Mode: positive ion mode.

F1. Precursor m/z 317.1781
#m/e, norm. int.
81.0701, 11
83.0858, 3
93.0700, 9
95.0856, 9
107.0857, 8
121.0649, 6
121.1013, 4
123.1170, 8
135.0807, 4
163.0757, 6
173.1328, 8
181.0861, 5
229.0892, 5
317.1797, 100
By mass alone: 173.1328 C13H17+, 123.1170 C9H15+, 121.1013 C9H13+, 107.0857 C8H11+, 95.0856 C7H11+, 93.0700 C7H9+, 83.0858 C6H11+, 81.0701 C6H9+. No formula scored well. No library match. Eluted at 4.4 min.

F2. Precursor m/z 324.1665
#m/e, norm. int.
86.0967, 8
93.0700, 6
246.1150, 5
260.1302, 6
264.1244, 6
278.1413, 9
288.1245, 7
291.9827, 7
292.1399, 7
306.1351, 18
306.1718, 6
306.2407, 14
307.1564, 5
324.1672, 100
By mass alone: 93.0700 C7H9+, 86.0967 C5H12N+. Commonly read as 86.0967 (leucine or isoleucine immonium), though other structures fit. No formula scored well. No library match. Eluted at 4.4 min.

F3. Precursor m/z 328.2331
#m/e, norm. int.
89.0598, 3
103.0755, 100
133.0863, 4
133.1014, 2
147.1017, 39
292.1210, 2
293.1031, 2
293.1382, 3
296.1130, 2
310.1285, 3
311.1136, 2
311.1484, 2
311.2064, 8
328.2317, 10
By mass alone: 103.0755 C5H11O2+. No formula scored well. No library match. Eluted at 4.4 min.

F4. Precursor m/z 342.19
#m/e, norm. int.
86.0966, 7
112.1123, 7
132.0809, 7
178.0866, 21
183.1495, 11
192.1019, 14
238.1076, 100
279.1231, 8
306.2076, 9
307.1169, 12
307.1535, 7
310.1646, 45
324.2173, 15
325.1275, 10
By mass alone: 132.0809 C9H10N+, 112.1123 C7H14N+, 86.0966 C5H12N+. No formula scored well. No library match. Eluted at 4.5 min.

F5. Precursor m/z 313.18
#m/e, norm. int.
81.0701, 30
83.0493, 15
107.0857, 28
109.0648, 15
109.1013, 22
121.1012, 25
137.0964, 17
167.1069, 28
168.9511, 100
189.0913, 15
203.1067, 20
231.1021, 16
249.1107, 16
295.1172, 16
By mass alone: 137.0964 C9H13O+, 121.1012 C9H13+, 109.1013 C8H13+, 109.0648 C7H9O+, 107.0857 C8H11+, 83.0493 C5H7O+, 81.0701 C6H9+. No formula scored well. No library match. Eluted at 4.5 min.

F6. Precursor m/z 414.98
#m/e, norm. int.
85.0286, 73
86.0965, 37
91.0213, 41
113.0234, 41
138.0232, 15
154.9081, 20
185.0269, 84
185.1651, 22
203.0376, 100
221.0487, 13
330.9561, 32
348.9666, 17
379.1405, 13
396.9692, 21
By mass alone: 113.0234 C5H5O3+, 86.0965 C5H12N+, 85.0286 C4H5O2+. Commonly read as 86.0965 (leucine or isoleucine immonium), though other structures fit. No formula scored well. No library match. Eluted at 4.5 min.

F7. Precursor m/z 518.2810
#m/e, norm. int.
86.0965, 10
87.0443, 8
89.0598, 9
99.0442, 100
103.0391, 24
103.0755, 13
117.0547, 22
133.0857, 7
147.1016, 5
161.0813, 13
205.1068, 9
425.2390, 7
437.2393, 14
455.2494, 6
By mass alone: 117.0547 C5H9O3+, 103.0755 C5H11O2+, 103.0391 C4H7O3+, 99.0442 C5H7O2+, 89.0598 C4H9O2+, 87.0443 C4H7O2+, 86.0965 C5H12N+. No formula scored well. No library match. Eluted at 4.5 min.

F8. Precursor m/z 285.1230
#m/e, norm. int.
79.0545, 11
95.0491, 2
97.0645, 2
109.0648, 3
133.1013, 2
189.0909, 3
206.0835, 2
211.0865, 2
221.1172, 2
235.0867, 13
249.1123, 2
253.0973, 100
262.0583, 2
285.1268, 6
By mass alone: 79.0545 C6H7+. No formula scored well. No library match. Eluted at 4.5 min.

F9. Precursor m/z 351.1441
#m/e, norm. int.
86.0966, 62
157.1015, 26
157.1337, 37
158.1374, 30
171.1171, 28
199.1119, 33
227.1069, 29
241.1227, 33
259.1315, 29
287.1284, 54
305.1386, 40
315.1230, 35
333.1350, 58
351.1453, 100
By mass alone: 171.1171 C13H15+, 157.1337 C8H17N2O+, 157.1015 C12H13+, 86.0966 C5H12N+. Commonly read as 86.0966 (leucine or isoleucine immonium), though other structures fit. No formula scored well. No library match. Eluted at 4.5 min.

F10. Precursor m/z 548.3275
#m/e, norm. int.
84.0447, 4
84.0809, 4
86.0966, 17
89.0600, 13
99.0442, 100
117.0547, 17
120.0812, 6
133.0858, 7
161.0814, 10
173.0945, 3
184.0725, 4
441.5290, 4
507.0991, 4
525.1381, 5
By mass alone: 120.0812 C8H10N+, 117.0547 C5H9O3+, 99.0442 C5H7O2+, 89.0600 C4H9O2+, 86.0966 C5H12N+. No formula scored well. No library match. Eluted at 4.6 min.

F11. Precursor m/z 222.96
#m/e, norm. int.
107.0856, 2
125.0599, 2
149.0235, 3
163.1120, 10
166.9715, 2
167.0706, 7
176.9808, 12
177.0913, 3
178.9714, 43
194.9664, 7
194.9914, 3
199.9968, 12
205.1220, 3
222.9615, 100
Likely inorganic or metal-containing ion. This scan alone may not settle the call. Eluted at 4.6 min.

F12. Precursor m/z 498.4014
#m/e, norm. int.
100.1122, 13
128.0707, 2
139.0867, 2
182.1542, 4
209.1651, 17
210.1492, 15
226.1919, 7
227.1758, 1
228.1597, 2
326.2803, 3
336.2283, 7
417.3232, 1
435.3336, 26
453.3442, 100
By mass alone: 100.1122 C6H14N+. No formula scored well. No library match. Eluted at 4.6 min.

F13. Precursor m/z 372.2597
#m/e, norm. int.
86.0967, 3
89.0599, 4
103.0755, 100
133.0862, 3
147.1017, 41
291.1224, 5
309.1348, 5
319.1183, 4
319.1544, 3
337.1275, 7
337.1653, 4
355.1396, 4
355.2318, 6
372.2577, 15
By mass alone: 147.1017 C7H15O3+, 103.0755 C5H11O2+. No formula scored well. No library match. Eluted at 4.7 min.

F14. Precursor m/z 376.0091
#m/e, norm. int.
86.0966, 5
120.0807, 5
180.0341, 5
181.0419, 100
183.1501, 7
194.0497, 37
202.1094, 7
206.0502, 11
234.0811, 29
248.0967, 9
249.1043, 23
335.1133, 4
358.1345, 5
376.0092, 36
By mass alone: 86.0966 C5H12N+. No formula scored well. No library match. Eluted at 4.7 min.

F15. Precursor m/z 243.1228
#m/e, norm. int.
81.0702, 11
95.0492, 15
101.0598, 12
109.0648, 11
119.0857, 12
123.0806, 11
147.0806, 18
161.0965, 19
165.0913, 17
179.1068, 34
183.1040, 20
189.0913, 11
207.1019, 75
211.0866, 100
By mass alone: 123.0806 C8H11O+, 119.0857 C9H11+, 109.0648 C7H9O+, 101.0598 C5H9O2+, 95.0492 C6H7O+, 81.0702 C6H9+. No formula scored well. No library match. Eluted at 4.7 min.

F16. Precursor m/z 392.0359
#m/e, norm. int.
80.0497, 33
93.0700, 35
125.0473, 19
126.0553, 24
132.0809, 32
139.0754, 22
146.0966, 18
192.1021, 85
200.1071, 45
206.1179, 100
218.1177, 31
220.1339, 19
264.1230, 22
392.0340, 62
By mass alone: 146.0966 C10H12N+, 132.0809 C9H10N+, 126.0553 C6H8NO2+, 93.0700 C7H9+, 80.0497 C5H6N+. No formula scored well. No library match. Eluted at 4.7 min.

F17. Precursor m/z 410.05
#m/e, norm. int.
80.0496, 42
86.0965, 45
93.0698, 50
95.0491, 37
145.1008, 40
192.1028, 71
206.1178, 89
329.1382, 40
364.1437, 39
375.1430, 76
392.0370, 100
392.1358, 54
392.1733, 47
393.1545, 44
By mass alone: 145.1008 C11H13+, 95.0491 C6H7O+, 93.0698 C7H9+, 86.0965 C5H12N+, 80.0496 C5H6N+. Commonly read as 86.0965 (leucine or isoleucine immonium), though other structures fit. No formula scored well. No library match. Eluted at 4.7 min.

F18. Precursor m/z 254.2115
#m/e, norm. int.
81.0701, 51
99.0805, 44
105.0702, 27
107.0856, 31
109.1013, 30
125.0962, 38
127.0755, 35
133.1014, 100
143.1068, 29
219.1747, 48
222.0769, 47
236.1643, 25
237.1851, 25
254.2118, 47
By mass alone: 143.1068 C8H15O2+, 127.0755 C7H11O2+, 125.0962 C8H13O+, 109.1013 C8H13+, 107.0856 C8H11+, 99.0805 C6H11O+, 81.0701 C6H9+. No formula scored well. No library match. Eluted at 4.8 min.

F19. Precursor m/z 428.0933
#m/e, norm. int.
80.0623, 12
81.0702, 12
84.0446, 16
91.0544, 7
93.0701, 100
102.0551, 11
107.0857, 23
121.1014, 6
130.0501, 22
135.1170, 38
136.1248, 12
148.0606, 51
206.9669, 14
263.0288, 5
By mass alone: 148.0606 C5H10NO4+, 135.1170 C10H15+, 130.0501 C5H8NO3+, 121.1014 C9H13+, 107.0857 C8H11+, 102.0551 C4H8NO2+, 93.0701 C7H9+, 91.0544 C7H7+, 84.0446 C4H6NO+, 81.0702 C6H9+. Commonly read as 84.0446 (glutamate or glutamine fragment), though other structures fit. No formula scored well. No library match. Eluted at 4.8 min.

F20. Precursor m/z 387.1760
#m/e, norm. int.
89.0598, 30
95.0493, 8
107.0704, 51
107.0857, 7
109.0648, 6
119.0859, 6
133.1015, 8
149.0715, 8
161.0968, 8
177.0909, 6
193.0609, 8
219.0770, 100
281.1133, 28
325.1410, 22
By mass alone: 133.1015 C10H13+, 119.0859 C9H11+, 109.0648 C7H9O+, 107.0857 C8H11+, 107.0704 C4H11O3+, 95.0493 C6H7O+, 89.0598 C4H9O2+. Commonly read as 89.0598 (polyethylene glycol unit), though other structures fit. No formula scored well. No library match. Eluted at 4.8 min.

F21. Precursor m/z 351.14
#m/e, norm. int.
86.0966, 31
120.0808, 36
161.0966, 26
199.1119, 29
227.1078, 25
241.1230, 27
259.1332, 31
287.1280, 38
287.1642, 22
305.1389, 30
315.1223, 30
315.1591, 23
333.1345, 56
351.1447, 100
By mass alone: 120.0808 C8H10N+, 86.0966 C5H12N+. Commonly read as 120.0808 (phenylalanine immonium), 86.0966 (leucine or isoleucine immonium), though other structures fit. No formula scored well. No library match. Eluted at 4.8 min.

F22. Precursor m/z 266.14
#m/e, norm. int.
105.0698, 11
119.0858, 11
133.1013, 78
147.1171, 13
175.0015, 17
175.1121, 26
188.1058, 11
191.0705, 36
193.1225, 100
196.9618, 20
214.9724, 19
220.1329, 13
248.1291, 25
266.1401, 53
By mass alone: 147.1171 C11H15+, 133.1013 C10H13+, 119.0858 C9H11+, 105.0698 C8H9+. No formula scored well. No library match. Eluted at 4.8 min.

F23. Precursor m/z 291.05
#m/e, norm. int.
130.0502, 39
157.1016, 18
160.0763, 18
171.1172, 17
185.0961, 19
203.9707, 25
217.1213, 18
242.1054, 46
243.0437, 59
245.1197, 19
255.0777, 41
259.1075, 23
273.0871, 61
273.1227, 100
By mass alone: 130.0502 C5H8NO3+. No formula scored well. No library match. Eluted at 4.8 min.

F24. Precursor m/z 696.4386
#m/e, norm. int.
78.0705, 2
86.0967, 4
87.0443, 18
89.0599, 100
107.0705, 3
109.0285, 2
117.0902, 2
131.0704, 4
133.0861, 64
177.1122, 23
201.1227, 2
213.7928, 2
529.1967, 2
By mass alone: 133.0861 C6H13O3+, 89.0599 C4H9O2+, 87.0443 C4H7O2+. Commonly read as 133.0861 (polyethylene glycol unit), 89.0599 (polyethylene glycol unit), though other structures fit. No formula scored well. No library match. Eluted at 4.9 min.

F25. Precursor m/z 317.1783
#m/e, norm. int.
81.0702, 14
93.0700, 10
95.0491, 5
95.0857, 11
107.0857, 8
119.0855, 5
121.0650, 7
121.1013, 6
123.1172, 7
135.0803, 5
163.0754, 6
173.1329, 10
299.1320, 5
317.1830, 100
By mass alone: 173.1329 C13H17+, 123.1172 C9H15+, 121.1013 C9H13+, 119.0855 C9H11+, 107.0857 C8H11+, 95.0857 C7H11+, 95.0491 C6H7O+, 93.0700 C7H9+, 81.0702 C6H9+. No formula scored well. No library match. Eluted at 4.9 min.

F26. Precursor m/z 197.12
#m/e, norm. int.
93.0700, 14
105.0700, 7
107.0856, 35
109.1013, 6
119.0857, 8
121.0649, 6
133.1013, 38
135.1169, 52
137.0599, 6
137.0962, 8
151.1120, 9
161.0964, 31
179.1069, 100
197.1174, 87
No formula scored well. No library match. Eluted at 4.9 min.

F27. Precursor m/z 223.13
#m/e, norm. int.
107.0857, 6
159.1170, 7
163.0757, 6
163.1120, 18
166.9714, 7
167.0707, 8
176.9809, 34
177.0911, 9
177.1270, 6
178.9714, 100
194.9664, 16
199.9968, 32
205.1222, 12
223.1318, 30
No formula scored well. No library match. Eluted at 4.9 min.

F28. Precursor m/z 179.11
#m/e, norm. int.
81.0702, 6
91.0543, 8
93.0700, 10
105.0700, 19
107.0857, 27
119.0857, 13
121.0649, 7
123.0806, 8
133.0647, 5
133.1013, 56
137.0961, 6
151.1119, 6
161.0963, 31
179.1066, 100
No formula scored well. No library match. Eluted at 4.9 min.

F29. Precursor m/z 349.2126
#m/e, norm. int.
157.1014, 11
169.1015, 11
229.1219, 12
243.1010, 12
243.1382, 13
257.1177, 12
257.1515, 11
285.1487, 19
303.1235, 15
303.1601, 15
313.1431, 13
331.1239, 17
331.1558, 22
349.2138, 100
Probably not a sample metabolite as such: calcium adduct ion, CaC13H33N4O4+. Eluted at 4.9 min.

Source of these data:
Study organism: Pseudonitzschia
Instrument: Q-Exactive
Setting: coastal seawater site
Extract: unfiltered
Material: coastal seawater dissolved organic matter
Data set: Pseudonitzschia Metabolomes
Repository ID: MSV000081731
